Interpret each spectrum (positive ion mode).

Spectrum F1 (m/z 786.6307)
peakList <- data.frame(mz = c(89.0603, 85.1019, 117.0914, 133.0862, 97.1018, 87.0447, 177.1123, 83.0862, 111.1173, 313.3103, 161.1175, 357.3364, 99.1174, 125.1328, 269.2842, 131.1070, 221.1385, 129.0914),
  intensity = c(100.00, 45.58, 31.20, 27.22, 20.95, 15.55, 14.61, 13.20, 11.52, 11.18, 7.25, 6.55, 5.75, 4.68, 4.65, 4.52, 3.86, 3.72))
[M+NH4]+ of C41H84O12; a weak lead is CCCCCCCCCCCCCCOCC(C)OCC(C)OCC(C)OCC(C)OCC(C)OCCOCCOCCOCCOCCOCCO or something close to it. Likely class: Organooxygen compounds. Estimated probability 0.51. Eluted at 656 s.
Candidates for C41H84O12 [M+NH4]+, with the chance of each: CCCCCCCCCCCCCCOCC(C)OCC(C)OCC(C)OCC(C)OCC(C)OCCOCCOCCOCCOCCOCCO (0.12); not listed (0.88)
Annotated peaks: 357.3364 C22H45O3+; 313.3103 C20H41O2+; 269.2842 C18H37O+; 161.1175 C8H17O3+; 131.1070 C7H15O2+; 125.1328 C9H17+; 117.0914 C6H13O2+; 111.1173 C8H15+; 99.1174 C7H15+; 97.1018 C7H13+; 87.0447 C4H7O2+; 85.1019 C6H13+; 83.0862 C6H11+

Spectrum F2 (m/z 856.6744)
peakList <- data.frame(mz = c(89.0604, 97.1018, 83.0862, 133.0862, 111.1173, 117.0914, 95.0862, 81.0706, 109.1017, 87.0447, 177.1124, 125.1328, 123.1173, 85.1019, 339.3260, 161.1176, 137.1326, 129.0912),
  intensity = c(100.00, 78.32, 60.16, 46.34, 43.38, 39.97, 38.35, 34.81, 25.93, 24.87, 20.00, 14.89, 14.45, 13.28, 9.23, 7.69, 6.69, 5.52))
Likely formula C45H90O13 ([M+NH4]+, ion C45H94NO13+). Estimated probability 0.72. Eluted at 657 s.
Annotated peaks: 339.3260 C22H43O2+; 161.1176 C8H17O3+; 137.1326 C10H17+; 129.0912 C7H13O2+; 125.1328 C9H17+; 123.1173 C9H15+; 117.0914 C6H13O2+; 111.1173 C8H15+; 109.1017 C8H13+; 97.1018 C7H13+; 95.0862 C7H11+; 87.0447 C4H7O2+; 85.1019 C6H13+; 83.0862 C6H11+; 81.0706 C6H9+

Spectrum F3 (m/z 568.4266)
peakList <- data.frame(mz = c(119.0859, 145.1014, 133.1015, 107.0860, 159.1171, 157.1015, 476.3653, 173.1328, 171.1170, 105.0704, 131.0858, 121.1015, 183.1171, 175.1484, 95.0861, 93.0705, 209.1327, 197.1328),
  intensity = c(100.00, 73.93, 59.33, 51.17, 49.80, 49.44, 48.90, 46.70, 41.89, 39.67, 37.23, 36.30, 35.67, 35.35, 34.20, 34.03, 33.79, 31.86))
Formula candidates: C38H54N3O+ (score 0.15, explains 100%). By mass alone: 173.1328 C13H17+, 171.1170 C13H15+, 159.1171 C12H15+, 157.1015 C12H13+, 145.1014 C11H13+, 133.1015 C10H13+, 131.0858 C10H11+, 121.1015 C9H13+, 119.0859 C9H11+, 107.0860 C8H11+, 105.0704 C8H9+, 95.0861 C7H11+, 93.0705 C7H9+. Eluted at 657 s.

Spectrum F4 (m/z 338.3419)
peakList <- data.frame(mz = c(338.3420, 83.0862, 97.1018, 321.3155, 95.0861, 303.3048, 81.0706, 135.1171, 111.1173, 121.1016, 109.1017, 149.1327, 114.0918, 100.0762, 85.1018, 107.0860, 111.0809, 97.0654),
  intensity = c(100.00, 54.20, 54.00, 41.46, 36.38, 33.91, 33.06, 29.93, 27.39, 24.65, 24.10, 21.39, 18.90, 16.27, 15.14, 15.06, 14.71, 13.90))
Likely formula C22H43NO ([M+H]+, ion C22H44NO+). Likely class: Fatty Acyls. Estimated probability 0.98. Eluted at 657 s.
Annotated peaks: 338.3420 C22H44NO+ precursor; 321.3155 C22H41O+ (loss of NH3); 303.3048 C22H39+ (loss of H2O + NH3); 149.1327 C11H17+; 135.1171 C10H15+; 121.1016 C9H13+; 114.0918 C6H12NO+; 111.1173 C8H15+; 111.0809 C7H11O+; 109.1017 C8H13+; 107.0860 C8H11+; 100.0762 C5H10NO+; 97.1018 C7H13+; 97.0654 C6H9O+; 95.0861 C7H11+; 85.1018 C6H13+; 83.0862 C6H11+; 81.0706 C6H9+

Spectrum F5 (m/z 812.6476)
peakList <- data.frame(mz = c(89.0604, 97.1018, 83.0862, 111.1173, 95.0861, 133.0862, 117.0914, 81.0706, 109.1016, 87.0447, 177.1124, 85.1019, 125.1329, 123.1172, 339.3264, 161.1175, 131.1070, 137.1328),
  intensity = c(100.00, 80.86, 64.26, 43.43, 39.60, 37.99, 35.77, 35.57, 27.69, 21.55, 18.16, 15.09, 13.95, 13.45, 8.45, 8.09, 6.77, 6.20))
Best ion formula, uncertain: C43H90NO12+. Estimated probability 0.54. Eluted at 658 s.
Annotated peaks: 339.3264 C22H43O2+; 161.1175 C8H17O3+; 137.1328 C10H17+; 131.1070 C7H15O2+; 125.1329 C9H17+; 123.1172 C9H15+; 117.0914 C6H13O2+; 111.1173 C8H15+; 109.1016 C8H13+; 97.1018 C7H13+; 95.0861 C7H11+; 87.0447 C4H7O2+; 85.1019 C6H13+; 83.0862 C6H11+; 81.0706 C6H9+

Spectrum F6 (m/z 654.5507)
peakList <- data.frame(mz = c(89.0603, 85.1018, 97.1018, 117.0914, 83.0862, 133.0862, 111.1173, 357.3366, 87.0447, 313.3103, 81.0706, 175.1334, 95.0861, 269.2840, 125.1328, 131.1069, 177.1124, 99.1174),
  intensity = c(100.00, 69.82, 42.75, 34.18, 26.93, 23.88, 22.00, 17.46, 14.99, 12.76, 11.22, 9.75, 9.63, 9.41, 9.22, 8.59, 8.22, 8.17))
Best ion formula, uncertain: C35H76NO9+. This scan alone may not settle the call. Estimated probability 0.80. Eluted at 659 s.
Annotated peaks: 357.3366 C22H45O3+; 313.3103 C20H41O2+; 269.2840 C18H37O+; 175.1334 C9H19O3+; 131.1069 C7H15O2+; 125.1328 C9H17+; 117.0914 C6H13O2+; 111.1173 C8H15+; 99.1174 C7H15+; 97.1018 C7H13+; 95.0861 C7H11+; 87.0447 C4H7O2+; 85.1018 C6H13+; 83.0862 C6H11+; 81.0706 C6H9+

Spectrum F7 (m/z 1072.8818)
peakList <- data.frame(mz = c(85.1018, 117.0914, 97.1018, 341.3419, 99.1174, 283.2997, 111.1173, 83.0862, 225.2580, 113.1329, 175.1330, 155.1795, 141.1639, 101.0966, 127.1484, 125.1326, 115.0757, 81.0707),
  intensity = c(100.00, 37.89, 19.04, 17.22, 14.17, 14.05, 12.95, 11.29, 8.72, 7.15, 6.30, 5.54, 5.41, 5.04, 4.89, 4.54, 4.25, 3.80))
By mass alone: 155.1795 C11H23+, 141.1639 C10H21+, 117.0914 C6H13O2+, 113.1329 C8H17+, 111.1173 C8H15+, 101.0966 C6H13O+, 99.1174 C7H15+, 97.1018 C7H13+, 85.1018 C6H13+, 83.0862 C6H11+. Eluted at 659 s.

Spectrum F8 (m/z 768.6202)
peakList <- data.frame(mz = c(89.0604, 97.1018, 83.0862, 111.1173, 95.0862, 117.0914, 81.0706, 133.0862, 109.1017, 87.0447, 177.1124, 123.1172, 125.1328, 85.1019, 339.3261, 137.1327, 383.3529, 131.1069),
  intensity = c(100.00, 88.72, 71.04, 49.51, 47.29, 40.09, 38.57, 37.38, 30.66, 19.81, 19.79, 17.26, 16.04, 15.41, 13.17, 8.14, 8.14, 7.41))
Best ion formula, uncertain: C41H86NO11+. Estimated probability 0.56. Eluted at 660 s.
Candidates for C41H82O11 [M+NH4]+, with the chance of each: CCCCCCCCC=CCCCCCCCCOCCOCCOCCOCCOCCOCCOCCOCCOCCOCCOC(C)C (in silico) (0.09); C=CCOCCOCCOCCOCCOCCOCCOCCOCCOCCOCCOCCCCCCCCCCCCCCCCCC (0.05); not listed (0.86)
Annotated peaks: 383.3529 C24H47O3+; 339.3261 C22H43O2+; 137.1327 C10H17+; 131.1069 C7H15O2+; 125.1328 C9H17+; 123.1172 C9H15+; 117.0914 C6H13O2+; 111.1173 C8H15+; 109.1017 C8H13+; 97.1018 C7H13+; 95.0862 C7H11+; 87.0447 C4H7O2+; 85.1019 C6H13+; 83.0862 C6H11+; 81.0706 C6H9+

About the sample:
Source: Mus musculus
MS platform: Q Exactive
Study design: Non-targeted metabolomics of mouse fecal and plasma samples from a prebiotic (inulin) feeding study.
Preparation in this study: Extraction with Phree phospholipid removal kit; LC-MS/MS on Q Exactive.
Extract: Phree phospholipid removal kit
Material: feces
Treatment: inulin prebiotic
Data set: Plasma and Fecal Samples
Repository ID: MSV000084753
